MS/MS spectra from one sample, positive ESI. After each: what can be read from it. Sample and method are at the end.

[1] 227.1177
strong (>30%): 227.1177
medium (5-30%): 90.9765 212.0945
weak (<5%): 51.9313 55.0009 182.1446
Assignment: Ion formula probably C14H15N2O+.
Fragment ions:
- 227.1177 C14H15N2O+ precursor
- 212.0945 C13H12N2O+•

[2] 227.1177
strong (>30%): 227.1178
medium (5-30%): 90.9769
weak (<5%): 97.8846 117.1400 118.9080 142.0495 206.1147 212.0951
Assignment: Composition C14H15N2O+; not identified further. A better scan would help confirm this.

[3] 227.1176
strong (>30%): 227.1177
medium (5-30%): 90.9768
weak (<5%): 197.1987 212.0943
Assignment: Ion formula probably C14H15N2O+. A better scan would help confirm this.

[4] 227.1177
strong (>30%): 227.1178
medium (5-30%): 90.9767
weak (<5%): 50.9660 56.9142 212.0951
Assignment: Composition C14H15N2O+; not identified further. A better scan would help confirm this.

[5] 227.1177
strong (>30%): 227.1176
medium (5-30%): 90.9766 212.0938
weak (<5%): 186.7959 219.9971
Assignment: Composition C14H15N2O+; not identified further. A better scan would help confirm this.
Fragment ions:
- 227.1176 C14H15N2O+ precursor
- 212.0938 C13H12N2O+•

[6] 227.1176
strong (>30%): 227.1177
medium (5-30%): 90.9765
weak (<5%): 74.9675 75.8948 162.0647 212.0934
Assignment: Composition C14H15N2O+; not identified further. A better scan would help confirm this.

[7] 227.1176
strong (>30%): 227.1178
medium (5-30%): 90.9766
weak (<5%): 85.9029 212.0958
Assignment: Ion formula probably C14H15N2O+. A better scan would help confirm this.

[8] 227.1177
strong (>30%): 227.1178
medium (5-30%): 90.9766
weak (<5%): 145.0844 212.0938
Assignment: Composition C14H15N2O+; not identified further. A better scan would help confirm this.
